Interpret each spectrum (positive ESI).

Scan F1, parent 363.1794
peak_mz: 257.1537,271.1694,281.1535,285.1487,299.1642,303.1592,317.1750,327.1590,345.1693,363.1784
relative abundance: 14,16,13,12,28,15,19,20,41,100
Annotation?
Mass differences fit H2O to 345.1693, 2 H2O to 327.1590, CH2O2 to 317.1750, CH2O2 + H2O to 299.1642. Observed at 400 s.

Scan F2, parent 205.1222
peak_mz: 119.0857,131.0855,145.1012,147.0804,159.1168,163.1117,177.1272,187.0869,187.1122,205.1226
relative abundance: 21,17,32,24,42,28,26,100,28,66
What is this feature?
Ion formula C13H17O2+; adduct and structure open. Estimated probability 1.00. Observed at 333 s.
Fragment ions: 205.1226 = C13H17O2+ (precursor) | 187.1122 = C13H15O+ (H2O lost) | 177.1272 = C12H17O+ (CO lost) | 163.1117 = C11H15O+ (C2H2O lost) | 159.1168 = C12H15+ (CH2O2 lost) | 147.0804 = C10H11O+ (C3H6O lost) | 145.1012 = C11H13+ (C2H4O2 lost) | 131.0855 = C10H11+ (C3H6O2 lost) | 119.0857 = C9H11+ (C4H6O2 lost)

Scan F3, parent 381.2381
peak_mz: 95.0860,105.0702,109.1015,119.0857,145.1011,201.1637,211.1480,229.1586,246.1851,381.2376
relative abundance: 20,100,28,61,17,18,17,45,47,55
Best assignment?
Formula candidates: C20H33N2O5+ 0.70. The first would be C20H32N2O5 as [M+H]+. Under C20H33N2O5+: fragments: 246.1851 C16H24NO+, 229.1586 C16H21O+, 201.1637 C15H21+, 145.1011 C11H13+, 119.0857 C9H11+, 109.1015 C8H13+, 105.0702 C8H9+, 95.0860 C7H11+. Observed at 322 s.

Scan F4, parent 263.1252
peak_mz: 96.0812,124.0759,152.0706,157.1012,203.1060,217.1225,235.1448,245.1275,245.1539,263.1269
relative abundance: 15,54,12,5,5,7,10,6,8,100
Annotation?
Ion formula C13H20NaO4+; adduct and structure open. Another ion of the same compound would help confirm this. Observed at 356 s.

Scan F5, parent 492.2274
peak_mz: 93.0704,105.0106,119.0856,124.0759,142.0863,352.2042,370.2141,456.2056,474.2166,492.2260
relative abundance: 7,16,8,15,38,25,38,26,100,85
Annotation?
Fragments with one fitting formula: 142.0863 C7H12NO2+, 124.0759 C7H10NO+, 119.0856 C9H11+, 93.0704 C7H9+. Observed at 393 s.

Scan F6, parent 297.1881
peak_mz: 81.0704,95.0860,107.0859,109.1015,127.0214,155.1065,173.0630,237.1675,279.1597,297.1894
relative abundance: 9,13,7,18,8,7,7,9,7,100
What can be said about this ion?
Formula candidates: C17H29O2S+ 0.64. Under C17H29O2S+: assigned ions: 237.1675 C15H25S+, 173.0630 C8H13O2S+, 155.1065 C9H15O2+, 127.0214 C6H7OS+, 109.1015 C8H13+, 107.0859 C8H11+, 95.0860 C7H11+, 81.0704 C6H9+. Mass differences fit C2H4O2 to 237.1675. Observed at 323 s.

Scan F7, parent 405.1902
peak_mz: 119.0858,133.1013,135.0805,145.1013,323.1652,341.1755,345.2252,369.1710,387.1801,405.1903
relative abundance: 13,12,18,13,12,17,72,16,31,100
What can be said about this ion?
C22H29O7+; most likely C22H28O7 as [M+H]+. No structure assigned. Estimated probability 0.86. Observed at 366 s.
Fragment ions: 405.1903 = C22H29O7+ (precursor) | 387.1801 = C22H27O6+ (H2O lost) | 369.1710 = C22H25O5+ (2 H2O lost) | 341.1755 = C21H25O4+ (CH2O2 + H2O lost) | 323.1652 = C21H23O3+ (CH6O4 lost) | 145.1013 = C11H13+ | 135.0805 = C9H11O+ | 119.0858 = C9H11+

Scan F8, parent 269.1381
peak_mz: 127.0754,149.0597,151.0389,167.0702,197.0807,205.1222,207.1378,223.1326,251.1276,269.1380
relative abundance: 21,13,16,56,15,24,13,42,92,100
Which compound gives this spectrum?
C14H21O5+; most likely C14H20O5 as [M+H]+. No structure assigned. Estimated probability 0.86. Observed at 371 s.
Fragment ions: 269.1380 = C14H21O5+ (precursor) | 251.1276 = C14H19O4+ (H2O lost) | 223.1326 = C13H19O3+ (CH2O2 lost) | 207.1378 = C13H19O2+ (CH2O3 lost) | 205.1222 = C13H17O2+ (CH2O2 + H2O lost) | 197.0807 = C10H13O4+ (C4H8O lost) | 167.0702 = C9H11O3+ | 151.0389 = C8H7O3+ | 149.0597 = C9H9O2+ | 127.0754 = C7H11O2+

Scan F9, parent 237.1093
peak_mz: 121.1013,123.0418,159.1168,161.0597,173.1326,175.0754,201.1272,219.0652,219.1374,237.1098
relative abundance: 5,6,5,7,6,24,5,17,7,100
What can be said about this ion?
Ion formula probably C11H18NaO4+. This scan alone may not settle the call. Observed at 348 s.

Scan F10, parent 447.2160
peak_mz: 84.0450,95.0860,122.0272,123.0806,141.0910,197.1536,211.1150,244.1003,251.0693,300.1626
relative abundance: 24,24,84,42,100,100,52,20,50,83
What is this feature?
Ion formula probably C20H35N2O7S+. Likely class: Carboxylic acids and derivatives. Estimated probability 0.79. Observed at 363 s.
Fragment ions: 300.1626 = C15H26NO3S+ | 251.0693 = C8H15N2O5S+ | 244.1003 = C11H18NO3S+ | 211.1150 = C12H19OS+ | 197.1536 = C12H21O2+ | 141.0910 = C8H13O2+ | 122.0272 = C3H8NO2S+ | 95.0860 = C7H11+ | 84.0450 = C4H6NO+

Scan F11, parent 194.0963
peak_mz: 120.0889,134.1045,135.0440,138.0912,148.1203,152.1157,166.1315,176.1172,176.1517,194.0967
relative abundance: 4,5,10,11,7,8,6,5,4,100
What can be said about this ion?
Unknown. Observed at 417 s.

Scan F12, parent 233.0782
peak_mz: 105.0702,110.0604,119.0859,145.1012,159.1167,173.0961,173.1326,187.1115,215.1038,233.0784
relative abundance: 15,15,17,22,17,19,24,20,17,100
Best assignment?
C11H14NaO4+; most likely C11H14O4 as [M+Na]+. No structure assigned. Observed at 343 s.

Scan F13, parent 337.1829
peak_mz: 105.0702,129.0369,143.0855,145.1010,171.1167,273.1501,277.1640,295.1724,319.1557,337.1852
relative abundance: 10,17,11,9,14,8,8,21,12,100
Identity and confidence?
Formula candidates: C19H29O3S+ 0.70. Under C19H29O3S+: assigned ions: 295.1724 C17H27O2S+, 171.1167 C13H15+, 145.1010 C11H13+, 143.0855 C11H11+, 129.0369 C6H9OS+, 105.0702 C8H9+. Mass differences fit C2H2O to 295.1724. Observed at 361 s.

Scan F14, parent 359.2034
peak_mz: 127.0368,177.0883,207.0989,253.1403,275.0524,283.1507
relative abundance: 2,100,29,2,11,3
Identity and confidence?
Ion formula C14H27N6O5+; adduct and structure open. Likely class: Organonitrogen compounds. Estimated probability 0.97. Observed at 419 s.
Candidates for C14H28N6O6 [M+H-H2O]+, with the chance of each: 30% COCN(CO)c1nc(N(COC)COC)nc(N(COC)COC)n1 | 70% something else
Fragment ions: 207.0989 = C7H15N2O5+

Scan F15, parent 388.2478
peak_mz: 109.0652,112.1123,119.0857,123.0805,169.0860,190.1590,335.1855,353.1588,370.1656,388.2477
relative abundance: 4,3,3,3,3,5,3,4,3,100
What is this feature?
C23H34NO4+; most likely C23H33NO4 as [M+H]+. No structure assigned. Estimated probability 0.77. Observed at 371 s.
Fragment ions: 388.2477 = C23H34NO4+ (precursor) | 190.1590 = C13H20N+ | 169.0860 = C9H13O3+ | 119.0857 = C9H11+ | 112.1123 = C7H14N+ | 109.0652 = C7H9O+

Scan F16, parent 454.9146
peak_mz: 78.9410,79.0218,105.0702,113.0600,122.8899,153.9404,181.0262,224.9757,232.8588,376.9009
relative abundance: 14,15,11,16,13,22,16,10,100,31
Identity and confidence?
Fragments with one fitting formula: 113.0600 C6H9O2+, 105.0702 C8H9+. Observed at 423 s.

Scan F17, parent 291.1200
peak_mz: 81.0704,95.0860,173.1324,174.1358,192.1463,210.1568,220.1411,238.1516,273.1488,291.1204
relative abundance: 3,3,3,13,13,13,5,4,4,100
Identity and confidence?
Ion formula C14H20NaO5+; adduct and structure open. Another ion of the same compound would help confirm this. Observed at 393 s.

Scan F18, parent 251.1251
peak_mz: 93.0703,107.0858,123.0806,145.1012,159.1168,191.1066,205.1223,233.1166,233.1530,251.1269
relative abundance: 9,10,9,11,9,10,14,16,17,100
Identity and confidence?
C12H20NaO4+; most likely C12H20O4 as [M+Na]+. No structure assigned. Estimated probability 0.76. Observed at 398 s.
Fragment ions: 251.1269 = C12H20NaO4+ (precursor) | 191.1066 = C12H15O2+ (H5NaO2 lost) | 159.1168 = C12H15+ (H5NaO4 lost) | 145.1012 = C11H13+ | 107.0858 = C8H11+ | 93.0703 = C7H9+

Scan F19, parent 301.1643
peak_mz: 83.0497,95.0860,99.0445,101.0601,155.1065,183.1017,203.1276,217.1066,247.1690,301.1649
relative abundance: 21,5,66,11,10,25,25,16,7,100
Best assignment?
Ion formula probably C15H25O6+. Estimated probability 0.72. Observed at 394 s.
Fragment ions: 301.1649 = C15H25O6+ (precursor) | 217.1066 = C10H17O5+ (C5H8O lost) | 203.1276 = C10H19O4+ (C5H6O2 lost) | 183.1017 = C10H15O3+ | 155.1065 = C9H15O2+ | 101.0601 = C5H9O2+ | 99.0445 = C5H7O2+ | 95.0860 = C7H11+ | 83.0497 = C5H7O+

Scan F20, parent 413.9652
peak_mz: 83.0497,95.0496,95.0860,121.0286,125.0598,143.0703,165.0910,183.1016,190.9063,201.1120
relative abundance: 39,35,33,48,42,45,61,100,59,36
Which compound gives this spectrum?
Fragments with one fitting formula: 143.0703 C7H11O3+, 125.0598 C7H9O2+, 95.0860 C7H11+, 95.0496 C6H7O+, 83.0497 C5H7O+. Observed at 415 s.

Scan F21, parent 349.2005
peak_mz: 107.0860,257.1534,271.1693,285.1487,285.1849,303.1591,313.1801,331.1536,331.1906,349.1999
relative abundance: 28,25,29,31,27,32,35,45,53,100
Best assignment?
C20H29O5+; most likely C20H28O5 as [M+H]+. No structure assigned. Estimated probability 0.87. Observed at 412 s.
Fragment ions: 349.1999 = C20H29O5+ (precursor) | 331.1906 = C20H27O4+ (H2O lost) | 313.1801 = C20H25O3+ (2 H2O lost) | 303.1591 = C18H23O4+ (C2H6O lost) | 285.1849 = C19H25O2+ (CH2O2 + H2O lost) | 285.1487 = C18H21O3+ (C2H8O2 lost) | 271.1693 = C18H23O2+ (C2H6O3 lost) | 257.1534 = C17H21O2+ (C3H8O3 lost) | 107.0860 = C8H11+

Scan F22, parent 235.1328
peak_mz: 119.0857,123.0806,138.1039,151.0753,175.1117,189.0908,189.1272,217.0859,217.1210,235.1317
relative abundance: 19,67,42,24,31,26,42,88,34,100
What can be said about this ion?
Mass differences fit CH2O2 to 189.1272, C2H6O to 189.0908, C2H4O2 to 175.1117. Fragments with one fitting formula: 119.0857 C9H11+. Observed at 365 s.

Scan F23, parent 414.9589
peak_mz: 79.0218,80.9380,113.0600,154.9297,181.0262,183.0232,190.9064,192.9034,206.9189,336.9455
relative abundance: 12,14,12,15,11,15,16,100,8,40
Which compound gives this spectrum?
Likely inorganic or metal-containing ion. Estimated probability 0.80. Observed at 414 s.

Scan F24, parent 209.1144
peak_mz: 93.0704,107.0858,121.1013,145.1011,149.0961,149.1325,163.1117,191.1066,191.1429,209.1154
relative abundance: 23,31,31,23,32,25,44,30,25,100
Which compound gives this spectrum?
C10H18NaO3+; most likely C10H18O3 as [M+Na]+. No structure assigned. Estimated probability 0.73. Observed at 378 s.
Fragment ions: 209.1154 = C10H18NaO3+ (precursor) | 149.0961 = C10H13O+ (H5NaO2 lost) | 107.0858 = C8H11+ | 93.0704 = C7H9+

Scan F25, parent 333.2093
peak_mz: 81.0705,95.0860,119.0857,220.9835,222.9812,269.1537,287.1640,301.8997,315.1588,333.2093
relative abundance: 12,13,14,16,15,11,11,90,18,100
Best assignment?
Fragments with one fitting formula: 119.0857 C9H11+, 95.0860 C7H11+, 81.0705 C6H9+. Observed at 374 s.

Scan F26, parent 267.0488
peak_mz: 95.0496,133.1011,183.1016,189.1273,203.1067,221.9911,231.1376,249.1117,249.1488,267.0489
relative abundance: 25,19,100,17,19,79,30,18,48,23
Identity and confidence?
Ion formula C12H16BrN2+; adduct and structure open. This scan alone may not settle the call. Some main peaks are unassigned, so the spectrum may be mixed. Observed at 321 s.

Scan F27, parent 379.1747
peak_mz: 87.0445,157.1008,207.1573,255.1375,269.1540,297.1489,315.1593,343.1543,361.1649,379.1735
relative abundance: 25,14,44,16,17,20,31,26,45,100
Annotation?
Mass differences fit H2O to 361.1649, 2 H2O to 343.1543, CH2O2 + H2O to 315.1593. Fragments with one fitting formula: 87.0445 C4H7O2+. Observed at 335 s.

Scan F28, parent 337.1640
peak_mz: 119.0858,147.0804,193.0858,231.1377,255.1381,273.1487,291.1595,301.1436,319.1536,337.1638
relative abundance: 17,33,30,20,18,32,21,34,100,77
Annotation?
C18H25O6+; most likely C18H24O6 as [M+H]+. No structure assigned. Estimated probability 0.91. Observed at 334 s.
Fragment ions: 337.1638 = C18H25O6+ (precursor) | 301.1436 = C18H21O4+ (2 H2O lost) | 291.1595 = C17H23O4+ (CH2O2 lost) | 273.1487 = C17H21O3+ (CH2O2 + H2O lost) | 255.1381 = C17H19O2+ (CH6O4 lost) | 231.1377 = C15H19O2+ | 193.0858 = C11H13O3+ | 147.0804 = C10H11O+ | 119.0858 = C9H11+

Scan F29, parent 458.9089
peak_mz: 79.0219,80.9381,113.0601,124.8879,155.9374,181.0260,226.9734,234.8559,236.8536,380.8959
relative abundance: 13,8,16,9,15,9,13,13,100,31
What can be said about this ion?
Likely inorganic or metal-containing ion. Estimated probability 0.80. Observed at 423 s.

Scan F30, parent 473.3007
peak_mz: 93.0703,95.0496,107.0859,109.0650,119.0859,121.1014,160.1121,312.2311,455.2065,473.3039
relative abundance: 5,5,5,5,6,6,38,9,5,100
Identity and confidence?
Ion formula probably C27H41N2O5+. Estimated probability 0.60. Observed at 335 s.
Fragment ions: 473.3039 = C27H41N2O5+ (precursor) | 160.1121 = C11H14N+ | 119.0859 = C9H11+ | 109.0650 = C7H9O+ | 107.0859 = C8H11+ | 95.0496 = C6H7O+ | 93.0703 = C7H9+

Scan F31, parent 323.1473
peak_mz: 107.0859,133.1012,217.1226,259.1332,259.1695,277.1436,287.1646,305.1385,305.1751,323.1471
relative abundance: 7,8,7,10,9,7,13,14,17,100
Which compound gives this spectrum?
Mass differences fit H2O to 305.1385, CH2O2 to 277.1436, CH2O2 + H2O to 259.1332. Fragments with one fitting formula: 107.0859 C8H11+. Observed at 371 s.

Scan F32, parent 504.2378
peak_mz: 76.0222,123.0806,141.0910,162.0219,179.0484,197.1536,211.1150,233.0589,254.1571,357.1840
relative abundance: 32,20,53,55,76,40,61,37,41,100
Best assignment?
C22H38N3O8S+; most likely C22H37N3O8S as [M+H]+. No structure assigned. Likely class: Carboxylic acids and derivatives. Estimated probability 0.89. Observed at 354 s.
Fragment ions: 357.1840 = C17H29N2O4S+ | 254.1571 = C14H24NOS+ | 211.1150 = C12H19OS+ | 197.1536 = C12H21O2+ | 179.0484 = C5H11N2O3S+ | 162.0219 = C5H8NO3S+ | 141.0910 = C8H13O2+ | 76.0222 = C2H6NS+

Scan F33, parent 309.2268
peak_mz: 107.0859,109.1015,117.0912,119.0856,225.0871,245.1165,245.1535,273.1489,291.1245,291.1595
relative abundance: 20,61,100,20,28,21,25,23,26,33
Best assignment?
Ion formula probably C15H33O6+. Estimated probability 0.60. Observed at 328 s.
Fragment ions: 119.0856 = C9H11+ | 117.0912 = C6H13O2+ | 109.1015 = C8H13+ | 107.0859 = C8H11+

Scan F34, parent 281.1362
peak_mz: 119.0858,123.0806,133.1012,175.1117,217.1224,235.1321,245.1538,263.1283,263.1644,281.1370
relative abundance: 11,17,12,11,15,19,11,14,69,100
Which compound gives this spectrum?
Mass differences fit CH2O2 to 235.1321. Fragments with one fitting formula: 119.0858 C9H11+. Observed at 372 s.

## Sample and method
Source given for the study: environmental samples
MS platform: Q Exactive
Study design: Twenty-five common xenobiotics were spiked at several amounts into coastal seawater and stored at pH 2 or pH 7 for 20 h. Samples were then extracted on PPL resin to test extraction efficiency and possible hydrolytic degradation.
Time: 20 h
Treatment: xenobiotic mix spike
Setting: coastal seawater pier
Storage ph: 7
Material: seawater extracted on PPL resin
Dose: 10 ng
Study: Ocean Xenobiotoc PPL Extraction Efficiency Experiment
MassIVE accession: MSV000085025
